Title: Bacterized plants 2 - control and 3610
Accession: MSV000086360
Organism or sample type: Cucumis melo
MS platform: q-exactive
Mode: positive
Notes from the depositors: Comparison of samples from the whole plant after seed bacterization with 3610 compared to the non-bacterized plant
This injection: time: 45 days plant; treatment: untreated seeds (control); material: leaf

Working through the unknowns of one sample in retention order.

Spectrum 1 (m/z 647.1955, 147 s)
{mz[135.9455] = 5 / mz[141.1412] = 6 / mz[266.9776] = 6 / mz[511.3962] = 6 / mz[561.1973] = 12 <C28H33O12+ loss of CH3NaO3> / mz[600.6235] = 7 / mz[603.2055] = 79 <C28H36NaO13+ loss of CO2> / mz[647.1927] = 100 <C29H36NaO15+ (precursor)>}
Result: Likely formula C29H36O15 ([M+Na]+, ion C29H36NaO15+).

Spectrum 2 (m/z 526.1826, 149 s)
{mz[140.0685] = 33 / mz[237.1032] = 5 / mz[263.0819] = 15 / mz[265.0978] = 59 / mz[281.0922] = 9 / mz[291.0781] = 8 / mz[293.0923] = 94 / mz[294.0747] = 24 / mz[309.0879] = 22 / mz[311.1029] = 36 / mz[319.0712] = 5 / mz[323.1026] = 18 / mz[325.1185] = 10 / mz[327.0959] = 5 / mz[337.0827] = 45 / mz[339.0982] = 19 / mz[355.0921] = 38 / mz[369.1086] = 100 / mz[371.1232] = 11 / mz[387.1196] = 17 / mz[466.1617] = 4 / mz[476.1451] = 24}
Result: Precursor loses C8H13NO5 to 323.1026. Ranked ion formulas (unconfirmed): C26H28N3O9+ 0.24.

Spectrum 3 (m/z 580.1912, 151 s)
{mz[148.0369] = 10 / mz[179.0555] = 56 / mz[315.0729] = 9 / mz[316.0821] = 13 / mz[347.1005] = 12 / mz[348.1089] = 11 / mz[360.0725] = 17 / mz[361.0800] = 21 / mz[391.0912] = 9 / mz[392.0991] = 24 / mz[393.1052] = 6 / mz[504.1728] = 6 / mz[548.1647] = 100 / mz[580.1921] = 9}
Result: Precursor loses CH4O to 548.1647. Ranked ion formulas (unconfirmed): C27H31N3NaO10+ 0.09.

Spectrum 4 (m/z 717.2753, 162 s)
{mz[148.0370] = 7 <C6H7NNaO2+> / mz[179.0554] = 100 <C6H11O6+> / mz[180.0632] = 8 <C7H11NNaO3+> / mz[204.0634] = 67 <C9H11NNaO3+> / mz[361.1377] = 43 <C16H22N2NaO6+> / mz[375.0970] = 5 / mz[380.1351] = 24 <C18H22NO8+> / mz[484.1837] = 5 / mz[528.1744] = 43 <C27H27N3NaO7+ loss of C8H15NO4> / mz[560.2003] = 6 <C28H31N3NaO8+ loss of C7H11NO3> / mz[685.2481] = 8 <C34H38N4NaO10+ loss of CH4O> / mz[717.2755] = 69 <C35H42N4NaO11+ (precursor)>}
Result: Likely formula C35H42N4O11 ([M+Na]+, ion C35H42N4NaO11+).
Candidates for C35H42N4O11 [M+Na]+, with the chance of each: 6% COC(=O)C1C(=O)c2c([nH]c(Cc3[nH]c(C=O)c(C)c3CCO)c2C)C1c1[nH]c(CC2NC(=O)C(C(O)CO)=C2C)c(C)c1CC(O)C(=O)O (in silico); 4% COC(=O)C1C(=O)c2c([nH]c(Cc3[nH]c(C=O)c(C)c3CCO)c2C)C1c1[nH]c(C(O)C2NC(=O)C(C(O)CO)=C2C)c(C)c1CCC(=O)O (in silico); 90% none of these

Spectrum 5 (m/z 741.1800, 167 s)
{mz[131.0490] = 72 <C9H7O+> / mz[147.0440] = 77 <C9H7O2+> / mz[152.0709] = 8 / mz[166.0868] = 10 / mz[172.0398] = 7 / mz[182.0818] = 7 / mz[194.0813] = 68 / mz[204.0658] = 100 / mz[212.0921] = 65 / mz[283.0605] = 27 <C16H11O5+> / mz[299.0556] = 26 <C16H11O6+> / mz[309.0736] = 7 / mz[313.0702] = 53 <C17H13O6+> / mz[329.0666] = 52 <C17H13O7+> / mz[337.0710] = 31 <C19H13O6+> / mz[353.0663] = 26 <C19H13O7+> / mz[357.1436] = 17 / mz[367.0826] = 16 <C20H15O7+> / mz[383.0763] = 7 <C20H15O8+> / mz[415.1006] = 9 / mz[433.1136] = 10 <C21H21O10+> / mz[552.1946] = 7}
Result: Likely formula C39H32O15 ([M+H]+, ion C39H33O15+). Likely class: Flavonoids.

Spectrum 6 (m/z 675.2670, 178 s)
{mz[138.0909] = 4 <C8H12NO+> / mz[204.0652] = 24 <C11H10NO3+> / mz[259.1076] = 37 <C14H15N2O3+> / mz[301.1180] = 100 <C16H17N2O4+> / mz[319.1284] = 10 <C16H19N2O5+>}
Result: Tentative composition C35H39N4O10+. Another ion of the same compound would help confirm this.

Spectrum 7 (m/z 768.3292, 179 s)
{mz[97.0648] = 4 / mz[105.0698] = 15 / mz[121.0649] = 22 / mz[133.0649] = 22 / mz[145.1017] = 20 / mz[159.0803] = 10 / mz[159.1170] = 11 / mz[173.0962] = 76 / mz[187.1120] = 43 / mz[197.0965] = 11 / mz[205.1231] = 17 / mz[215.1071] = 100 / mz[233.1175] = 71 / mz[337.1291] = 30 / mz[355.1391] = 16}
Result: Fragments with one fitting formula: 159.1170 C12H15+, 145.1017 C11H13+, 121.0649 C8H9O+, 105.0698 C8H9+.

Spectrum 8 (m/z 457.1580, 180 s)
{mz[191.1434] = 7 <C13H19O+> / mz[361.0793] = 19 / mz[365.1119] = 8 / mz[375.0941] = 12 / mz[393.1060] = 82 / mz[397.1377] = 9 <C19H22N2NaO6+ loss of C2H4O2> / mz[411.1161] = 8 <C19H20N2NaO7+ loss of C2H6O> / mz[425.1320] = 100 <C20H22N2NaO7+ loss of CH4O> / mz[457.1546] = 6 <C21H26N2NaO8+ (precursor)>}
Result: Likely formula C21H26N2O8 ([M+Na]+, ion C21H26N2NaO8+). Another ion of the same compound would help confirm this.

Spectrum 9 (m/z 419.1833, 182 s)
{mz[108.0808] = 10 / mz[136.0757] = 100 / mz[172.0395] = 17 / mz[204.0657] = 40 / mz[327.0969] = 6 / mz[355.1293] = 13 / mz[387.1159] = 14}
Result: Fragments with one fitting formula: 136.0757 C8H10NO+, 108.0808 C7H10N+.

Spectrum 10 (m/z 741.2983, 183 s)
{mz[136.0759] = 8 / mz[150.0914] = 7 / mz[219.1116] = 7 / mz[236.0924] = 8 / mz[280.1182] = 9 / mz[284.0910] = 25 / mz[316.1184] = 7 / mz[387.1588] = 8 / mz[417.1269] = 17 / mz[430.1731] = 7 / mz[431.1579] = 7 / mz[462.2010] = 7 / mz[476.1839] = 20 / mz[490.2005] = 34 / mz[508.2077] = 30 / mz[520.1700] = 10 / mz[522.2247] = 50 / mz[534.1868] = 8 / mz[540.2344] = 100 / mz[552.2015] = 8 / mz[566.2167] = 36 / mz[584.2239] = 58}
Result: Fragments with one fitting formula: 150.0914 C9H12NO+, 136.0759 C8H10NO+.

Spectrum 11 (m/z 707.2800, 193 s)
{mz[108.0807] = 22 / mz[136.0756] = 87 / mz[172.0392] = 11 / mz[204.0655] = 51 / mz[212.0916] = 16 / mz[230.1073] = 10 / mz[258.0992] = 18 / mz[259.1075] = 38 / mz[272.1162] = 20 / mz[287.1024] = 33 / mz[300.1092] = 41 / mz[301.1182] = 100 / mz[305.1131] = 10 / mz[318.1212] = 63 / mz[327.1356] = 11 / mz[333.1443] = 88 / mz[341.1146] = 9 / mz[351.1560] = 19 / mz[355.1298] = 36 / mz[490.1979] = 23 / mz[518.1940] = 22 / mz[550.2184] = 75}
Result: Fragments with one fitting formula: 136.0756 C8H10NO+, 108.0807 C7H10N+.

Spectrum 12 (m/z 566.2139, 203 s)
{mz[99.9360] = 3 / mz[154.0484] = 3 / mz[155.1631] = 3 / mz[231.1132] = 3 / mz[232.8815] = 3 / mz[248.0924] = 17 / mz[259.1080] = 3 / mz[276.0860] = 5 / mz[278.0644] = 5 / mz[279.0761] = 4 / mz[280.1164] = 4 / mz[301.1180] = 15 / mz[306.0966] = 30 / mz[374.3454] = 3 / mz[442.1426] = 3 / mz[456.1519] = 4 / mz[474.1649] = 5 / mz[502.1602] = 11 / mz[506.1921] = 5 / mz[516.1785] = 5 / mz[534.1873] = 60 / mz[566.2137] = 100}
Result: Precursor loses CH4O to 534.1873. Ranked ion formulas (unconfirmed): C29H32N3O9+ 0.14.

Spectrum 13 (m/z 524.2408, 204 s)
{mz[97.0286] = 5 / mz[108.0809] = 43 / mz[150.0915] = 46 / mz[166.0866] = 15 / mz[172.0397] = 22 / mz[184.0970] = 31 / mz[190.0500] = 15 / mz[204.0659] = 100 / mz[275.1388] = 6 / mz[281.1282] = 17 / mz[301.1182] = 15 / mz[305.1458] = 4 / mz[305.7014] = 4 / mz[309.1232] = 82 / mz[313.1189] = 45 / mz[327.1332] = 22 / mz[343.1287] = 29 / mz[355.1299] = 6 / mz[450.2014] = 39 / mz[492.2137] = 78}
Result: Precursor loses CH4O to 492.2137. Fragments with one fitting formula: 150.0915 C9H12NO+, 108.0809 C7H10N+.

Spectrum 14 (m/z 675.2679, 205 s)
{mz[108.0807] = 12 <C7H10N+> / mz[110.0963] = 11 <C7H12N+> / mz[120.0808] = 10 <C8H10N+> / mz[136.0757] = 15 <C8H10NO+> / mz[138.0915] = 22 <C8H12NO+> / mz[150.0917] = 28 <C9H12NO+> / mz[166.0865] = 33 <C9H12NO2+> / mz[400.1659] = 13 <C24H22N3O3+> / mz[426.1435] = 10 <C25H20N3O4+> / mz[428.1622] = 15 / mz[442.1802] = 24 / mz[454.1392] = 41 <C26H20N3O5+> / mz[460.1946] = 18 <C19H30N3O10+> / mz[472.1507] = 100 <C26H22N3O6+> / mz[474.1669] = 20 <C26H24N3O6+> / mz[486.1664] = 15 <C27H24N3O6+ loss of C8H15NO4> / mz[488.1824] = 18 <C27H26N3O6+ loss of C8H13NO4> / mz[492.1764] = 35 <C26H26N3O7+ loss of C9H13NO3> / mz[504.1776] = 36 <C27H26N3O7+ loss of C8H13NO3> / mz[625.2305] = 22 <C34H33N4O8+ loss of CH6O2> / mz[639.2474] = 14 <C35H35N4O8+ loss of 2 H2O> / mz[657.2562] = 48 <C35H37N4O9+ loss of H2O>}
Result: Likely formula C35H38N4O10 ([M+H]+, ion C35H39N4O10+). Likely class: Tetrapyrroles and derivatives.

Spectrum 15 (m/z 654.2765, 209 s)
{mz[105.0703] = 19 <C8H9+> / mz[121.0652] = 21 <C8H9O+> / mz[133.0653] = 18 <C9H9O+> / mz[145.1017] = 24 <C11H13+> / mz[159.1178] = 13 <C12H15+> / mz[169.1012] = 4 <C13H13+> / mz[173.0962] = 74 <C12H13O+> / mz[187.1119] = 42 <C13H15O+> / mz[189.1268] = 7 <C13H17O+> / mz[197.0964] = 15 <C14H13O+> / mz[205.1230] = 24 <C13H17O2+> / mz[215.1068] = 100 <C14H15O2+> / mz[233.1176] = 57 <C14H17O3+> / mz[337.1290] = 6 <C17H21O7+> / mz[355.1401] = 6 <C17H23O8+> / mz[363.0247] = 4}
Result: Tentative composition C31H44NO14+.

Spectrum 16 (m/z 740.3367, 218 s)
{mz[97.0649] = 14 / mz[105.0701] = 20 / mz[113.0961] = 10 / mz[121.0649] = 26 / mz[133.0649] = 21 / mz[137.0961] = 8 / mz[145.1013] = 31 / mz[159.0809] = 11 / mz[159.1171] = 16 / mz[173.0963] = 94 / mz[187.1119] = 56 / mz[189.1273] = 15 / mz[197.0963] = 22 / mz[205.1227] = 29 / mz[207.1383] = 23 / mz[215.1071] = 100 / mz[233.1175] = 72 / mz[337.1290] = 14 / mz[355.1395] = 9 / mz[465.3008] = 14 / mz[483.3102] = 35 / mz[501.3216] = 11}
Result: Ranked ion formulas (unconfirmed): C32H54NO18+ 0.51. Top candidate: [M+NH4]+ of C32H50O18. Under C32H54NO18+: assigned ions: 501.3216 C30H45O6+, 483.3102 C30H43O5+, 465.3008 C30H41O4+, 355.1395 C17H23O8+, 337.1290 C17H21O7+, 233.1175 C14H17O3+, 215.1071 C14H15O2+, 207.1383 C13H19O2+, 205.1227 C13H17O2+, 197.0963 C14H13O+, 189.1273 C13H17O+, 187.1119 C13H15O+, 173.0963 C12H13O+, 159.1171 C12H15+, 159.0809 C11H11O+, 145.1013 C11H13+, 137.0961 C9H13O+, 133.0649 C9H9O+, 121.0649 C8H9O+, 113.0961 C7H13O+, 105.0701 C8H9+, 97.0649 C6H9O+.

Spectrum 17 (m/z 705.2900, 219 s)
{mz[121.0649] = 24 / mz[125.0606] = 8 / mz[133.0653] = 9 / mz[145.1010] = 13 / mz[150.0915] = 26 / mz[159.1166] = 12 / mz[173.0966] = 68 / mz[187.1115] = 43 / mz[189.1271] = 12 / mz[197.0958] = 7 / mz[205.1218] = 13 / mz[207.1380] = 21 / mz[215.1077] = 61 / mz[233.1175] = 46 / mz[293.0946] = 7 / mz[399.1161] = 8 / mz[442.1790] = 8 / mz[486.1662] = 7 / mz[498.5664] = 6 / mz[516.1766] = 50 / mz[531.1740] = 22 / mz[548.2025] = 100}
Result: Fragments with one fitting formula: 159.1166 C12H15+, 150.0915 C9H12NO+, 145.1010 C11H13+, 121.0649 C8H9O+.

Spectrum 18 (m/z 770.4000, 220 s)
{mz[95.0495] = 57 <C6H7O+> / mz[97.0651] = 11 <C6H9O+> / mz[107.0858] = 26 <C8H11+> / mz[123.0801] = 20 <C8H11O+> / mz[133.1012] = 10 <C10H13+> / mz[135.1171] = 31 <C10H15+> / mz[145.0648] = 11 <C10H9O+> / mz[151.0757] = 12 <C9H11O2+> / mz[157.1017] = 25 <C12H13+> / mz[161.0961] = 33 <C11H13O+> / mz[173.0968] = 21 <C12H13O+> / mz[175.1120] = 29 <C12H15O+> / mz[187.1121] = 10 <C13H15O+> / mz[215.1083] = 11 / mz[221.1175] = 35 <C13H17O3+> / mz[229.1589] = 29 <C16H21O+> / mz[257.1537] = 31 <C17H21O2+> / mz[467.2801] = 32 <C29H39O5+> / mz[477.2633] = 34 / mz[485.2914] = 19 <C29H41O6+> / mz[495.2751] = 64 / mz[513.2842] = 100 <C30H41O7+>}
Result: Likely formula C38H56O15 ([M+NH4]+, ion C38H60NO15+).

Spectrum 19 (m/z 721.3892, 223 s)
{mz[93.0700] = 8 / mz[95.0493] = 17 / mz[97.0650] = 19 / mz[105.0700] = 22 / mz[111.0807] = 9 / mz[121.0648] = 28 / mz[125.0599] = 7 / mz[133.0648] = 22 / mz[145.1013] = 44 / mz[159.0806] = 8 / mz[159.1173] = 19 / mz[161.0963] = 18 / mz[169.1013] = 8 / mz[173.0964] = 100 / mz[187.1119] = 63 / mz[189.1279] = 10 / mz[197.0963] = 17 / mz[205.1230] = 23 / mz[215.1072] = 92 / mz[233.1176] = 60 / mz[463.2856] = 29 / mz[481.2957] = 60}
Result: Fragments with one fitting formula: 169.1013 C13H13+, 159.1173 C12H15+, 145.1013 C11H13+, 125.0599 C7H9O2+, 121.0648 C8H9O+, 111.0807 C7H11O+, 105.0700 C8H9+, 97.0650 C6H9O+, 95.0493 C6H7O+, 93.0700 C7H9+. Ranked ion formulas (unconfirmed): C49H53O5+ 0.11.

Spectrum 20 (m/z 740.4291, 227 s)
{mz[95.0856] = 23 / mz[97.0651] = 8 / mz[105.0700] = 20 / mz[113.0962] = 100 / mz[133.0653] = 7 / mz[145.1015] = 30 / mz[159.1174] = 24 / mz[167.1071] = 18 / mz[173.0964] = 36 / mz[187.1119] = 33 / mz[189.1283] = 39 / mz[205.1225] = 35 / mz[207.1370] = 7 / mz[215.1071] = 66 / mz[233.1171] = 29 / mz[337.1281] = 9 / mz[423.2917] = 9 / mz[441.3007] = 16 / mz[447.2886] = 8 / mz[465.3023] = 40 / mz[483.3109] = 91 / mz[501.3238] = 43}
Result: Fragments with one fitting formula: 167.1071 C10H15O2+, 159.1174 C12H15+, 145.1015 C11H13+, 113.0962 C7H13O+, 105.0700 C8H9+, 97.0651 C6H9O+, 95.0856 C7H11+.

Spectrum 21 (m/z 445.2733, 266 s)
{mz[95.0491] = 29 <C6H7O+> / mz[105.0701] = 5 <C8H9+> / mz[123.0809] = 6 <C8H11O+> / mz[133.1008] = 5 <C10H13+> / mz[145.1011] = 7 <C11H13+> / mz[157.1016] = 6 <C12H13+> / mz[159.1169] = 12 <C12H15+> / mz[171.1175] = 11 <C13H15+> / mz[175.1117] = 6 <C12H15O+> / mz[187.1119] = 6 <C13H15O+> / mz[189.1280] = 11 <C13H17O+> / mz[199.1124] = 6 <C14H15O+> / mz[209.1323] = 5 <C16H17+> / mz[211.1485] = 12 <C16H19+> / mz[213.1267] = 6 <C15H17O+> / mz[213.1640] = 6 <C16H21+> / mz[321.1858] = 6 <C22H25O2+ loss of C8H12O> / mz[385.2543] = 12 <C28H33O+ loss of C2H4O2> / mz[399.2675] = 6 <C29H35O+ loss of CH2O2> / mz[403.2637] = 12 <C28H35O2+ loss of C2H2O> / mz[427.2632] = 17 <C30H35O2+ loss of H2O> / mz[445.2732] = 100 <C30H37O3+ (precursor)>}
Result: Tentative composition C30H37O3+. Another ion of the same compound would help confirm this.

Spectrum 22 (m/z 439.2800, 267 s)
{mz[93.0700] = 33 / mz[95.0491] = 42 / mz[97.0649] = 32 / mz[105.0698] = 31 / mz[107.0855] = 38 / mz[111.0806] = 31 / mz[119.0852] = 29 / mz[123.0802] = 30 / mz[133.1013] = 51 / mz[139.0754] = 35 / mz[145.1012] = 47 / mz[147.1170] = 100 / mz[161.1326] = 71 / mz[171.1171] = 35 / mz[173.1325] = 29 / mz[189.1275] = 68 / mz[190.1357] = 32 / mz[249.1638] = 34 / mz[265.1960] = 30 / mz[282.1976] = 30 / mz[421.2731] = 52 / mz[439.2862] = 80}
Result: Ranked ion formulas (unconfirmed): C23H39N2O6+ 0.80. Top candidate: [M+H]+ of C23H38N2O6. Under C23H39N2O6+: peaks explained: 265.1960 C20H25+, 189.1275 C13H17O+, 173.1325 C13H17+, 171.1171 C13H15+, 161.1326 C12H17+, 147.1170 C11H15+, 145.1012 C11H13+, 139.0754 C8H11O2+, 133.1013 C10H13+, 123.0802 C8H11O+, 119.0852 C9H11+, 111.0806 C7H11O+, 107.0855 C8H11+, 105.0698 C8H9+, 97.0649 C6H9O+, 95.0491 C6H7O+, 93.0700 C7H9+.
